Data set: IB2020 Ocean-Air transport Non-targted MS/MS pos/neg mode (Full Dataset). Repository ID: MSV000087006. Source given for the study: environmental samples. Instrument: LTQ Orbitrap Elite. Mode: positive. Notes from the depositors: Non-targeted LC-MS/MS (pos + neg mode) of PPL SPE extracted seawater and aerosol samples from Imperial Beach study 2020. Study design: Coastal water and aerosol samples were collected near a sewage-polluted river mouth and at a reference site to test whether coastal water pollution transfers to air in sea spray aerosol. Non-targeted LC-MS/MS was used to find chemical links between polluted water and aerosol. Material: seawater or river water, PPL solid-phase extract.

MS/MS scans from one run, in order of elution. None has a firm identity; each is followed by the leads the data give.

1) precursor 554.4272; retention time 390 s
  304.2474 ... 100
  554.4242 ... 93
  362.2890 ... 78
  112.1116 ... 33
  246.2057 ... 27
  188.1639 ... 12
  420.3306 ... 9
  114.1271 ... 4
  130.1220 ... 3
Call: Formula candidates: C28H60NO9+ 0.89. If C28H60NO9+: fragments: 420.3306 C22H46NO6+, 362.2890 C19H40NO5+, 304.2474 C16H34NO4+, 246.2057 C13H28NO3+, 188.1639 C10H22NO2+. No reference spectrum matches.

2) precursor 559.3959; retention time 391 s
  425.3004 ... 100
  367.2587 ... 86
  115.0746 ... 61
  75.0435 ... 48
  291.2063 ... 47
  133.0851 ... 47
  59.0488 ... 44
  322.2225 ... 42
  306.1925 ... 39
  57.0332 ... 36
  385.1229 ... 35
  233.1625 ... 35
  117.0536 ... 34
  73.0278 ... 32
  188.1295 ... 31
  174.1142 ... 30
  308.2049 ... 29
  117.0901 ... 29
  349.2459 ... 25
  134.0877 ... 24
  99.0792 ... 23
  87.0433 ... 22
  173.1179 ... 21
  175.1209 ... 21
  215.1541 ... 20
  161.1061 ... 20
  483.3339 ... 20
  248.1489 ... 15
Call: Small ions: 133.0851 C6H13O3+, 115.0746 C6H11O2+, 87.0433 C4H7O2+, 75.0435 C3H7O2+, 73.0278 C3H5O2+, 59.0488 C3H7O+, 57.0332 C3H5O+. Possible markers: 133.0851 (polyethylene glycol unit). Formula candidates: C29H55N2O8+ 0.23. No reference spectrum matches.

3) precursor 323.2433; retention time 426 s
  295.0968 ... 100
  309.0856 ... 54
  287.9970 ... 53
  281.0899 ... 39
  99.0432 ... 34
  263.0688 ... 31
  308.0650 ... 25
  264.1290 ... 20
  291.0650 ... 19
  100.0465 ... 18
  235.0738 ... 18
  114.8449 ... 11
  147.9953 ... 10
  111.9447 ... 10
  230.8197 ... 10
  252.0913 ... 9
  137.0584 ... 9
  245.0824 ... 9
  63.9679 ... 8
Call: Best ion formula, uncertain: C16H35O6+. A better scan would help confirm this.

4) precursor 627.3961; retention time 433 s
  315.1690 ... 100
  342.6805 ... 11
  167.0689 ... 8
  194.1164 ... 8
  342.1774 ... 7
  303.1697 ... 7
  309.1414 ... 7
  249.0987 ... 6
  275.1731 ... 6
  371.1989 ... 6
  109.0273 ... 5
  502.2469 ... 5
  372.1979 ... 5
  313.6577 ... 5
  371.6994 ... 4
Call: Best ion formula, uncertain: C30H59O13+. Another ion of the same compound would help confirm this. Some main peaks are unassigned, so the spectrum may be mixed.

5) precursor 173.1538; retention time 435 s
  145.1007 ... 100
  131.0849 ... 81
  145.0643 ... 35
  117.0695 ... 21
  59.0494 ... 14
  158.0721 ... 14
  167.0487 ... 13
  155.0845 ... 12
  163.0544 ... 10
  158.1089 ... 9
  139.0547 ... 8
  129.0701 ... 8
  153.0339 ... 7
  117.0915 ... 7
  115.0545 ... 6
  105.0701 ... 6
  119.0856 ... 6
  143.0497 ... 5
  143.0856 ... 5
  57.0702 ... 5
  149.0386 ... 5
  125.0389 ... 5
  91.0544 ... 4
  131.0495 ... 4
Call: Ion formula C10H21O2+; adduct and structure open.

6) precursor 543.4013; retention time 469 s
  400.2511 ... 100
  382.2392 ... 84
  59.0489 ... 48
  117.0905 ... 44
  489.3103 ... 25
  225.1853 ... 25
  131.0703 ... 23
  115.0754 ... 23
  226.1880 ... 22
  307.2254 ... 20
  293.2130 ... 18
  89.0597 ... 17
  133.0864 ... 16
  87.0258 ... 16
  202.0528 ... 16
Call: Small ions: 131.0703 C6H11O3+, 117.0905 C6H13O2+, 115.0754 C6H11O2+, 89.0597 C4H9O2+, 59.0489 C3H7O+. Possible markers: 89.0597 (polyethylene glycol unit). No formula scored well. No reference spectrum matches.

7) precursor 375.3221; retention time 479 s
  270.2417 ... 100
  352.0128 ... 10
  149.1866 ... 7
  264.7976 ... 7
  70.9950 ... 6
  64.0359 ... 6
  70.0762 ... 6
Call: Best ion formula, uncertain: C20H43N2O4+. Estimated probability 0.73.
Annotated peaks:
  270.2417 = C16H32NO2+ (loss of C4H11NO2)

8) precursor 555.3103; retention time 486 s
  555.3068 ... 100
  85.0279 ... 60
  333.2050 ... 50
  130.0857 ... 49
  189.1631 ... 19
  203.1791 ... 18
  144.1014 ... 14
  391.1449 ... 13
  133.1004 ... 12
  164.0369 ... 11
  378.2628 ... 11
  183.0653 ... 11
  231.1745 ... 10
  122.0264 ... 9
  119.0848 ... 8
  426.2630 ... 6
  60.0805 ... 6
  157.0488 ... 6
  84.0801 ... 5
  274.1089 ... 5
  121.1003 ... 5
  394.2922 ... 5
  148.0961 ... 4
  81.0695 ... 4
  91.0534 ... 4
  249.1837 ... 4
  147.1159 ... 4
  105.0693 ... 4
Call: Small ions: 157.0488 C7H9O4+, 148.0961 C6H14NO3+, 147.1159 C11H15+, 144.1014 C7H14NO2+, 133.1004 C10H13+, 130.0857 C6H12NO2+, 121.1003 C9H13+, 119.0848 C9H11+, 105.0693 C8H9+, 91.0534 C7H7+, 85.0279 C4H5O2+, 84.0801 C5H10N+, 81.0695 C6H9+, 60.0805 C3H10N+. Possible markers: 85.0279 (the acylcarnitine marker). No formula scored well. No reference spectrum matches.

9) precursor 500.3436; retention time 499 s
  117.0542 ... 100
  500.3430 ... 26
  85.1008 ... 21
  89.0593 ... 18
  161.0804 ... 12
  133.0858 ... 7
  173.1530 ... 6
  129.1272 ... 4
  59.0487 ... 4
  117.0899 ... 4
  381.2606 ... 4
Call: [M+NH4]+ of C23H46O10; best candidate, uncertain: CCCCCCOCCOCCOCCOCCOCCOCCOCCOCC(=O)OC. Class: Carboxylic acids and derivatives. Estimated probability 0.63.
Chance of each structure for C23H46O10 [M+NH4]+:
  0.63 CCCCCCOCCOCCOCCOCCOCCOCCOCCOCC(=O)OC
  0.05 CCCCCCOCCOCCOCCOCCOCCOCCOCCOCCC(=O)O
  0.32 none of these
Annotated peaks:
  500.3430 = precursor
  173.1530 = C10H21O2+
  161.0804 = C7H13O4+
  133.0858 = C6H13O3+
  129.1272 = C8H17O+
  117.0899 = C6H13O2+
  117.0542 = C5H9O3+
  89.0593 = C4H9O2+
  85.1008 = C6H13+
  59.0487 = C3H7O+

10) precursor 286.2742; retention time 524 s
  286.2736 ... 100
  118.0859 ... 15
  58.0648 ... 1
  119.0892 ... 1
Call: C17H36NO2+; most likely C17H36NO2 as [M]+. No structure assigned. Class: Carboxylic acids and derivatives. Estimated probability 0.83.
Chance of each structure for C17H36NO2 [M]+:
  0.29 (2-dodecoxy-2-oxoethyl)-trimethylazanium, CCCCCCCCCCCCOC(=O)C[N+](C)(C)C
  0.05 dodecyl-(2-methoxy-2-oxoethyl)-dimethylazanium, CCCCCCCCCCCC[N+](C)(C)CC(=O)OC
  0.66 none of these
Annotated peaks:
  286.2736 = precursor
  118.0859 = C5H12NO2+ (loss of C12H24)
  58.0648 = C3H8N+

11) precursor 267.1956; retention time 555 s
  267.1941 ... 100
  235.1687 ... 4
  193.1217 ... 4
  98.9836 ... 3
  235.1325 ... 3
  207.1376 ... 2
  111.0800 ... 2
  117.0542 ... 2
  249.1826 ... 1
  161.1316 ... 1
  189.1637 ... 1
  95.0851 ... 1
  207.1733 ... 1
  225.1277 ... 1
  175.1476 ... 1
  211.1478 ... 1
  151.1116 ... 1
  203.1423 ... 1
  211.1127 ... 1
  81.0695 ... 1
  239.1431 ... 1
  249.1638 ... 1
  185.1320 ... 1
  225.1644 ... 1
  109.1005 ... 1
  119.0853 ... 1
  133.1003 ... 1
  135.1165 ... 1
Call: C16H27O3+; most likely C16H26O3 as [M+H]+. No structure assigned. Estimated probability 0.81.
Annotated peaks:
  267.1941 = precursor
  235.1687 = C15H23O2+ (loss of CH4O)
  207.1733 = C14H23O+ (loss of C2H4O2)
  207.1376 = C13H19O2+ (loss of C3H8O)
  203.1423 = C14H19O+ (loss of C2H8O2)
  193.1217 = C12H17O2+ (loss of C4H10O)
  189.1637 = C14H21+ (loss of C2H6O3)
  185.1320 = C14H17+ (loss of C2H10O3)
  175.1476 = C13H19+ (loss of C3H8O3)
  161.1316 = C12H17+ (loss of C4H10O3)
  151.1116 = C10H15O+ (loss of C6H12O2)
  135.1165 = C10H15+ (loss of C6H12O3)
  133.1003 = C10H13+ (loss of C6H14O3)
  119.0853 = C9H11+ (loss of C7H16O3)
  117.0542 = C5H9O3+ (loss of C11H18)
  111.0800 = C7H11O+ (loss of C9H16O2)
  109.1005 = C8H13+ (loss of C8H14O3)
  95.0851 = C7H11+ (loss of C9H16O3)
  81.0695 = C6H9+ (loss of C10H18O3)

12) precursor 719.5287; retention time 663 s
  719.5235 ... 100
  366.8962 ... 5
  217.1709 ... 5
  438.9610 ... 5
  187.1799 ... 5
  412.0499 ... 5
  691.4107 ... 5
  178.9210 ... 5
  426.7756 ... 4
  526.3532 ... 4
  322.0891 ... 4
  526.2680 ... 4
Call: Best ion formula, uncertain: C37H76NaO11+. Another ion of the same compound would help confirm this.

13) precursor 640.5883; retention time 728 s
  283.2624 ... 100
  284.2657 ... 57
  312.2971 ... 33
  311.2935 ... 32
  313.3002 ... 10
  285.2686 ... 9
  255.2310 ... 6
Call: Best ion formula, uncertain: C39H78NO5+.
Annotated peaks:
  311.2935 = C20H39O2+
  283.2624 = C18H35O2+
  255.2310 = C16H31O2+

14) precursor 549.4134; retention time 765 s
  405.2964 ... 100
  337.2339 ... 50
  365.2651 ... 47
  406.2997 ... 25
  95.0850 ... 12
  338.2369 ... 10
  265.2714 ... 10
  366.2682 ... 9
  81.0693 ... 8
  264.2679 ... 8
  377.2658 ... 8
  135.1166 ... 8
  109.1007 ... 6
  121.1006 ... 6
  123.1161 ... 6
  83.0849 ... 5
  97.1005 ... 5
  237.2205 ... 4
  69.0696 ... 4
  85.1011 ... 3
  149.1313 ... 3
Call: Small ions: 135.1166 C10H15+, 123.1161 C9H15+, 121.1006 C9H13+, 109.1007 C8H13+, 95.0850 C7H11+, 83.0849 C6H11+, 81.0693 C6H9+. No formula scored well. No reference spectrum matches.

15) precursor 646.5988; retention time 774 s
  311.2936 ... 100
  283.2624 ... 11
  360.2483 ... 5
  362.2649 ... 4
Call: Formula candidates: C38H80NO6+ 0.74. The first would be C38H76O6 as [M+NH4]+. If C38H80NO6+: main product ions: 311.2936 C20H39O2+, 283.2624 C18H35O2+. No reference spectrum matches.

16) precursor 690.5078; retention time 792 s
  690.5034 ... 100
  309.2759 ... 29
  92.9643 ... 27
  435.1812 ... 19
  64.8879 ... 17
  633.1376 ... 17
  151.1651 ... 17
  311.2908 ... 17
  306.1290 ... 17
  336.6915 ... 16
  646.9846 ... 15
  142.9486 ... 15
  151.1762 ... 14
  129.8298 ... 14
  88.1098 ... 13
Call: Best ion formula, uncertain: C37H73NO8P+.

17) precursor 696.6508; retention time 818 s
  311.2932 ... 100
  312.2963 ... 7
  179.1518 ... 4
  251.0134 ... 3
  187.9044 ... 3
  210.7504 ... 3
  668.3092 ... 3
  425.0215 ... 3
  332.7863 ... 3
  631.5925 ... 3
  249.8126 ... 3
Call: Best ion formula, uncertain: C43H86NO5+. Estimated probability 0.84.
Chance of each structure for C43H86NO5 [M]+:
  0.26 2-hydroxyethyl-methyl-bis(2-octadecanoyloxyethyl)azanium, CCCCCCCCCCCCCCCCCC(=O)OCC[N+](C)(CCO)CCOC(=O)CCCCCCCCCCCCCCCCC
  0.74 none of these
Annotated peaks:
  311.2932 = C20H39O2+

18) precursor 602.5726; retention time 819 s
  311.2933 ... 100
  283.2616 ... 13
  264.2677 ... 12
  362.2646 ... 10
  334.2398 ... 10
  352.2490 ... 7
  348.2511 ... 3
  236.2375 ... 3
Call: Formula candidates: C36H76NO5+ 0.74. The first would be C36H72O5 as [M+NH4]+. If C36H76NO5+: main product ions: 311.2933 C20H39O2+, 283.2616 C18H35O2+, 264.2677 C18H34N+. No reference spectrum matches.

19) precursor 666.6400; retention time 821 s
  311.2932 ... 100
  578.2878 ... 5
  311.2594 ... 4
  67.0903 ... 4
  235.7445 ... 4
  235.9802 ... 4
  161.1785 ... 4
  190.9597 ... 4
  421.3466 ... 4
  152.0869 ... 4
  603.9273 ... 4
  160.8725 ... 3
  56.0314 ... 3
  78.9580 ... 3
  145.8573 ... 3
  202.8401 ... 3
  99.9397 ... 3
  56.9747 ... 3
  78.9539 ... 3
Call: Best ion formula, uncertain: C42H84NO4+. Estimated probability 0.81.
Chance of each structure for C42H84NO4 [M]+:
  0.17 dimethylbis[2-(octadecanoyloxy)ethyl]azanium, CCCCCCCCCCCCCCCCCC(=O)OCC[N+](C)(C)CCOC(=O)CCCCCCCCCCCCCCCCC
  0.83 none of these
Annotated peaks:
  311.2932 = C20H39O2+
